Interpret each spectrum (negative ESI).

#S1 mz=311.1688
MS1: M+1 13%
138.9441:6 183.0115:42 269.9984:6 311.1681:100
Ion formula probably C17H27O3S-. Confidence 0.70. tR 21.8 min. CE 35.
Assigned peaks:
311.1681: C17H27O3S- (precursor)
183.0115: C8H7O3S-
Chance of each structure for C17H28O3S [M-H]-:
C11-LAS, CCCCCCC(CCCC)c1ccc(S(=O)(=O)O)cc1, p=0.28
4-undecan-3-ylbenzenesulfonic acid, CCCCCCCCC(CC)c1ccc(S(=O)(=O)O)cc1, p=0.10
4-undecylbenzenesulfonic acid, CCCCCCCCCCCc1ccc(S(=O)(=O)O)cc1, p=0.03
other, p=0.59

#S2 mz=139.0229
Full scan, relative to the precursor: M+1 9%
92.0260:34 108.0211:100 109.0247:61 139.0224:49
Ion formula C6H4NO3-; adduct and structure open. What was isolated is the M+1 isotope of that ion. tR 21.8 min. CE 35.

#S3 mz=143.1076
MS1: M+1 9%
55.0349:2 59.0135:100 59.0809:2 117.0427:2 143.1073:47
Ion C8H15O2-, likely [M-H]- of C8H16O2; structure open. Confidence 0.84. tR 21.8 min. CE 35.
Assigned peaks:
143.1073: C8H15O2- (precursor)
59.0135: C2H3O2- (C6H12 lost)
Chance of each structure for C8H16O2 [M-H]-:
Hexyl acetate, CCCCCCOC(C)=O, p=0.25
other, p=0.75

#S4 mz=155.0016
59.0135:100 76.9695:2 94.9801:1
Ion formula probably C3H7O5S-. The call may need more than this one scan. Confidence 0.84. tR 21.9 min. CE 35.
Assigned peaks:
59.0135: C2H3O2- (CH4O3S lost)
Chance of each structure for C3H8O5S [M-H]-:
LLQ, O=S(=O)(O)CC(O)CO, p=0.45
2,2-dihydroxypropane-1-sulfonic acid, CC(O)(O)CS(=O)(=O)O, p=0.03
other, p=0.52

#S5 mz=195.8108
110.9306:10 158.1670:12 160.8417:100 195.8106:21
Likely inorganic or metal-containing ion. This scan alone may not settle the call. Confidence 0.78. tR 21.9 min. CE 35.

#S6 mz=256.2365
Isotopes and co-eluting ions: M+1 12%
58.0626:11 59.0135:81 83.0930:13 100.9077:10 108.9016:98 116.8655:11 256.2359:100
Ion formula C16H31O2-; adduct and structure open. What was isolated is the M+1 isotope of that ion. tR 21.9 min. CE 35.

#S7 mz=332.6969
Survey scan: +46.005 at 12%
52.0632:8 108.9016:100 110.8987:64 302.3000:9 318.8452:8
Likely inorganic or metal-containing ion. Confidence 0.65. tR 21.9 min. CE 35.

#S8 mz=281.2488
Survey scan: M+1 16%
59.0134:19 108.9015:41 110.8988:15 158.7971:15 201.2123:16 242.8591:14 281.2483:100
Ion formula C18H33O2-; adduct and structure open. This scan alone may not settle the call. tR 21.9 min. CE 35.

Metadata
Organism or sample type: Vibrio cholerae
Instrument: Thermo Fusion Orbitrap
Sample: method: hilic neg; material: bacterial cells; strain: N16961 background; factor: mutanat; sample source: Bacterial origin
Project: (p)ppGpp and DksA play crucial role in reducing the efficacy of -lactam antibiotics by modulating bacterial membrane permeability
